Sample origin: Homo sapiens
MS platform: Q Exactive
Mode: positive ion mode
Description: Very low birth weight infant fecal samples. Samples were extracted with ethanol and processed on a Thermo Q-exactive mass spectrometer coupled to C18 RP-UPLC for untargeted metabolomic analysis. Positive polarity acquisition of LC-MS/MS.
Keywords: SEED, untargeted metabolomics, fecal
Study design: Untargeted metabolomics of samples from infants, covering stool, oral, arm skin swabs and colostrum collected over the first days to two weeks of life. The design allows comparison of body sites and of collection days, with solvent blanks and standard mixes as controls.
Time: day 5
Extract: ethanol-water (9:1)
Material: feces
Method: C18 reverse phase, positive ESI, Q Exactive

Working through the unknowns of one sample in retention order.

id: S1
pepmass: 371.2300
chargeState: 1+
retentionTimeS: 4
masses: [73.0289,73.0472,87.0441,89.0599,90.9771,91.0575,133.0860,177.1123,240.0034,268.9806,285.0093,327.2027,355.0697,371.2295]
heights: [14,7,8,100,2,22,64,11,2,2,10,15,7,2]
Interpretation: Tentatively Octaethylene glycol, OCCOCCOCCOCCOCCOCCOCCOCCO (C16H34O9, [M+H]+). Class: Organooxygen compounds. (p = 0.51).
Candidates for C16H34O9 [M+H]+, with the chance of each: 0.51 Octaethylene glycol, OCCOCCOCCOCCOCCOCCOCCOCCO; 0.49 other

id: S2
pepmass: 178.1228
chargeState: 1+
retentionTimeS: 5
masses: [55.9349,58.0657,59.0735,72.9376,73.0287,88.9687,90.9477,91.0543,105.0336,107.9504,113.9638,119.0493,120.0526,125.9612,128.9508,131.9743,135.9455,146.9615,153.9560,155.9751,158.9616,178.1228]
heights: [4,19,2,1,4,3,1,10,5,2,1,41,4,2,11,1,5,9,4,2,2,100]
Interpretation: Precursor loses C3H9N to 119.0493. Ion C11H16NO+, likely [M]+ of C11H16NO; structure open. (p = 0.83).
Candidates for C11H16NO [M]+, with the chance of each: 0.52 trimethyl(phenacyl)azanium, C[N+](C)(C)CC(=O)c1ccccc1; 0.48 other

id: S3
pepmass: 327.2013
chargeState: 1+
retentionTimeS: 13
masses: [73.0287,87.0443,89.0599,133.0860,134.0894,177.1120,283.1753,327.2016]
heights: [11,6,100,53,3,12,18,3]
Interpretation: Tentatively heptaethylene glycol, OCCOCCOCCOCCOCCOCCOCCO (C14H30O8, [M+H]+). Class: Organooxygen compounds. (p = 0.59).
Candidates for C14H30O8 [M+H]+, with the chance of each: 0.59 heptaethylene glycol, OCCOCCOCCOCCOCCOCCOCCO; 0.41 other

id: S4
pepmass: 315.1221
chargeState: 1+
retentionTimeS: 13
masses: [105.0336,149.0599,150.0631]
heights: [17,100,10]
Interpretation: [M+H]+ of C18H18O5, probably Diethylene glycol dibenzoate, O=C(OCCOCCOC(=O)c1ccccc1)c1ccccc1. (p = 0.84).
Candidates for C18H18O5 [M+H]+, with the chance of each: 0.84 Diethylene glycol dibenzoate, O=C(OCCOCCOC(=O)c1ccccc1)c1ccccc1; 0.16 other

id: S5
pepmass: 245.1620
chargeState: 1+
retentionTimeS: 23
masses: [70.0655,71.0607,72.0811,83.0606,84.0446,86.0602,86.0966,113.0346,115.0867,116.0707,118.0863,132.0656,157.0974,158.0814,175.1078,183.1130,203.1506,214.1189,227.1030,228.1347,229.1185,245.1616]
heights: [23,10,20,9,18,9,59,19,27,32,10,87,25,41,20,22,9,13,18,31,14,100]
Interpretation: Precursor loses NH3 to 228.1347, CH5N to 214.1189, C2H2O to 203.1506. Ion C10H21N4O3+, likely [M+H]+ of C10H20N4O3; structure open. A better scan would help confirm this. (p = 0.78).
Candidates for C10H20N4O3 [M+H]+, with the chance of each: 0.16 CN=C(NC)NCCCC(NC(C)=O)C(=O)O (in silico); 0.84 other

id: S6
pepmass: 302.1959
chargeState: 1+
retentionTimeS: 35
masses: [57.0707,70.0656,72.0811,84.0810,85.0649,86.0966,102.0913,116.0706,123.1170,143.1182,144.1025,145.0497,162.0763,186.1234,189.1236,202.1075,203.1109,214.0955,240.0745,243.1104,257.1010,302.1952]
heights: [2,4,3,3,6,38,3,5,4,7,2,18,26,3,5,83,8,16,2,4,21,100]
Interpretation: Tentative composition C15H28NO5+. (p = 0.61).
Candidates for C15H27NO5 [M+H]+, with the chance of each: 0.20 CC1(C)CC(O)CC(C)(C)N1CCOC(=O)CCC(=O)O; 0.09 CC1(C)CC(O)CC(C)(C)N1C(CCCC(=O)O)C(=O)O (in silico); 0.04 CC1(C)CC(O)CC(C)(C)N1CCOC(=O)CCOC=O; 0.67 other

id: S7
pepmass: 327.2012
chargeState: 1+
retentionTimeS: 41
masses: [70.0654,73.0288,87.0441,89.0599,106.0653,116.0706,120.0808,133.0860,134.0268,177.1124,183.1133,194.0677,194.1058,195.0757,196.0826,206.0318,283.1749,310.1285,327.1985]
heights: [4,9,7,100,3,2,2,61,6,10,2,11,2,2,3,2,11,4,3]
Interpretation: Tentatively heptaethylene glycol, OCCOCCOCCOCCOCCOCCOCCO (C14H30O8, [M+H]+). Class: Organooxygen compounds. (p = 0.57).
Candidates for C14H30O8 [M+H]+, with the chance of each: 0.57 heptaethylene glycol, OCCOCCOCCOCCOCCOCCOCCO; 0.43 other

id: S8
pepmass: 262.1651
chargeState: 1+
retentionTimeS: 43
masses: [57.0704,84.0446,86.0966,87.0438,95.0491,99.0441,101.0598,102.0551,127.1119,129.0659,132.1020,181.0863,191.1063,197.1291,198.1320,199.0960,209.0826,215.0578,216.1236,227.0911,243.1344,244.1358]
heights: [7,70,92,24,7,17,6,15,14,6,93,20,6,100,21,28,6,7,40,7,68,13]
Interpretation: Precursor loses C2H6O to 216.1236. Tentative composition C12H24NO5+. A better scan would help confirm this. (p = 0.84)

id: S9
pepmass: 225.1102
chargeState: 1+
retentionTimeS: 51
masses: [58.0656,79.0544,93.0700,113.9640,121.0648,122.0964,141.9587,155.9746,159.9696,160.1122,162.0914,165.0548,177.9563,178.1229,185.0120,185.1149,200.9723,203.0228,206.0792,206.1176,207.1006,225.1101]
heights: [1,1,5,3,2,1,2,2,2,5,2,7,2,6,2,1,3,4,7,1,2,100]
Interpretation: Precursor loses H2O to 207.1006. Fragments with one fitting formula: 160.1122 C11H14N+, 122.0964 C8H12N+, 58.0656 C3H8N+.

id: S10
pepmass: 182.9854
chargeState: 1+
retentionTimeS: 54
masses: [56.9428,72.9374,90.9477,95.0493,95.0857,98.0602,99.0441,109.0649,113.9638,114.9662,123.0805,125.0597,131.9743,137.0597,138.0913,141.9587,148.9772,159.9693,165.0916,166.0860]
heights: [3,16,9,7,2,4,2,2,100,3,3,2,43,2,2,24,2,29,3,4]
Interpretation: Reads as inorganic or metal-containing ion. (p = 0.80)

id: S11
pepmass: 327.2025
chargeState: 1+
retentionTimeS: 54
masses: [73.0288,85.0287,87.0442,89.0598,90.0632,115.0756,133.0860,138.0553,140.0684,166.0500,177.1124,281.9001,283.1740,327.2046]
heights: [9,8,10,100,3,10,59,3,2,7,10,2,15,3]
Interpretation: Tentatively heptaethylene glycol, OCCOCCOCCOCCOCCOCCOCCO (C14H30O8, [M+H]+). Class: Organooxygen compounds. (p = 0.58).
Candidates for C14H30O8 [M+H]+, with the chance of each: 0.58 heptaethylene glycol, OCCOCCOCCOCCOCCOCCOCCO; 0.42 other

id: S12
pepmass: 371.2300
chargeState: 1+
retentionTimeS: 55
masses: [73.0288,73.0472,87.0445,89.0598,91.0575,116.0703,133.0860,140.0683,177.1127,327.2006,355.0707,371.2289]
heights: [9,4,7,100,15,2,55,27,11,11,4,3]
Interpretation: Tentatively Octaethylene glycol, OCCOCCOCCOCCOCCOCCOCCOCCO (C16H34O9, [M+H]+). Class: Organooxygen compounds. (p = 0.51).
Candidates for C16H34O9 [M+H]+, with the chance of each: 0.51 Octaethylene glycol, OCCOCCOCCOCCOCCOCCOCCOCCO; 0.49 other

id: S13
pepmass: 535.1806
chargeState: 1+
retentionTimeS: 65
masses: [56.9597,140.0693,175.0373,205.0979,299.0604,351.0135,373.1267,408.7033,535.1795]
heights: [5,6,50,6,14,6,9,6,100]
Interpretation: Precursor loses C6H10O5 to 373.1267. Ion C24H32NaO12+, likely [M+Na]+ of C24H32O12; structure open. (p = 0.75)

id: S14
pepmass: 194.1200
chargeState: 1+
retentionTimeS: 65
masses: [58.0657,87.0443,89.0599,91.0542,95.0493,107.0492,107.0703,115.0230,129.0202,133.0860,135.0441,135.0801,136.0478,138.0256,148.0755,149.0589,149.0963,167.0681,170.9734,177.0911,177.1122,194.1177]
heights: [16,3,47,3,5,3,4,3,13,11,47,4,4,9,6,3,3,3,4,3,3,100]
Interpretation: Ion C11H16NO2+, likely [M+H]+ of C11H15NO2; structure open. (p = 0.84)

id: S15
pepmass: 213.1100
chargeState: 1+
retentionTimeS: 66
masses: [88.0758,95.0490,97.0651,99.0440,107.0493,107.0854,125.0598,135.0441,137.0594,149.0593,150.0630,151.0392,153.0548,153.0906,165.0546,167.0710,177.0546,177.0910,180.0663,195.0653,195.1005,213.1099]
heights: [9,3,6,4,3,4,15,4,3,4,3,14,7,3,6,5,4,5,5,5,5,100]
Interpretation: Precursor loses H2O to 195.1005. Fragments with one fitting formula: 167.0710 C9H11O3+, 153.0548 C8H9O3+, 88.0758 C4H10NO+.

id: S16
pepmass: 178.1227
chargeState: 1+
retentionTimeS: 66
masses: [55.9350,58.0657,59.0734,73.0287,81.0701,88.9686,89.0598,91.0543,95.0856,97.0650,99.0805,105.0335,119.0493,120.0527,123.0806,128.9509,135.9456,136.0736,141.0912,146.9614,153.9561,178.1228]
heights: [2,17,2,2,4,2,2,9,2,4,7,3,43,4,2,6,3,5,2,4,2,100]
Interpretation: Precursor loses C3H9N to 119.0493. Ion C11H16NO+, likely [M]+ of C11H16NO; structure open. (p = 0.82).
Candidates for C11H16NO [M]+, with the chance of each: 0.35 (2-formylphenyl)methyl-trimethylazanium, C[N+](C)(C)Cc1ccccc1C=O; 0.14 trimethyl(phenacyl)azanium, C[N+](C)(C)CC(=O)c1ccccc1; 0.12 (3-formylphenyl)methyl-trimethylazanium, C[N+](C)(C)Cc1cccc(C=O)c1; 0.10 (4-formylphenyl)methyl-trimethylazanium, C[N+](C)(C)Cc1ccc(C=O)cc1; 0.29 other

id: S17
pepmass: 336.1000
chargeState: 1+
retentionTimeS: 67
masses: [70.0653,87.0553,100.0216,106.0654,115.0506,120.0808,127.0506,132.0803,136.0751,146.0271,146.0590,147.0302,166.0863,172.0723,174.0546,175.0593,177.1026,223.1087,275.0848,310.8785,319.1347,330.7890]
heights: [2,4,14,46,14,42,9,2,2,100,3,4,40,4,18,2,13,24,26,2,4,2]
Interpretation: Fragments with one fitting formula: 120.0808 C8H10N+, 115.0506 C4H7N2O2+, 106.0654 C7H8N+. Tentative formulas, best first: C15H18N3O4S+ (90% of fragment height).

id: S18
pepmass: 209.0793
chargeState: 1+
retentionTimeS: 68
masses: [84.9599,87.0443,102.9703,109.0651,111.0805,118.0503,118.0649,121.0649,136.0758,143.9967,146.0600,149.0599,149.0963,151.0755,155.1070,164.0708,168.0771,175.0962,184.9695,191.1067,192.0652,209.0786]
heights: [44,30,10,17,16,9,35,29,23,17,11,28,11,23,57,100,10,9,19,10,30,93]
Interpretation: Ion formula C9H14NaO4+; adduct and structure open. This ion alone may not settle the call. Some main peaks are unassigned, so the spectrum may be mixed.

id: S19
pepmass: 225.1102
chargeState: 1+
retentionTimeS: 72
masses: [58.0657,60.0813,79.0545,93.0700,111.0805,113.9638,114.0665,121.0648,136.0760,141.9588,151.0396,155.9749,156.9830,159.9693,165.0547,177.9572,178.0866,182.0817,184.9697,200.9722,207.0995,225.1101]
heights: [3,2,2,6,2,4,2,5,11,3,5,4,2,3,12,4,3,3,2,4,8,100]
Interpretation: Precursor loses H2O to 207.0995. Tentative composition C10H18NaO4+. A better scan would help confirm this.

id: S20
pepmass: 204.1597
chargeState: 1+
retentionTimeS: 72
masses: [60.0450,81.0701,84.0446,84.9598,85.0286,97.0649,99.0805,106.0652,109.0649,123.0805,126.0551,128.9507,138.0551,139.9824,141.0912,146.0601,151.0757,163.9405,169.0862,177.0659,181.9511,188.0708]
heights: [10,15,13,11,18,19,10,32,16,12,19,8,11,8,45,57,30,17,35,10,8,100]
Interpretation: Tentative composition C10H22NO3+. A better scan would help confirm this. Some main peaks are unassigned, so the spectrum may be mixed.

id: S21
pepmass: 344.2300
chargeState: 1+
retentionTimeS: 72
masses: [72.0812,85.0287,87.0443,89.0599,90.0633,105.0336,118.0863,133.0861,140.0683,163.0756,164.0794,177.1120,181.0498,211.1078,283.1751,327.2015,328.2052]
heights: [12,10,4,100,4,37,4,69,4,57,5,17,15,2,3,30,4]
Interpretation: [M+NH4]+ of C14H30O8, probably heptaethylene glycol, OCCOCCOCCOCCOCCOCCOCCO. Class: Organooxygen compounds. (p = 0.87).
Candidates for C14H30O8 [M+NH4]+, with the chance of each: 0.87 heptaethylene glycol, OCCOCCOCCOCCOCCOCCOCCO; 0.13 other

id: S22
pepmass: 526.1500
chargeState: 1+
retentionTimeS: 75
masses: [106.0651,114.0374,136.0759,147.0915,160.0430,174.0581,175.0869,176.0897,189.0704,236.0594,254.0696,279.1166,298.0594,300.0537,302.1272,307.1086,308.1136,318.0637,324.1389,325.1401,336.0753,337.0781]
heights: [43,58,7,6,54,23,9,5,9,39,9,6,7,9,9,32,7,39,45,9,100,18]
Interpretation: Fragments with one fitting formula: 147.0915 C9H11N2+, 136.0759 C8H10NO+, 106.0651 C7H8N+.
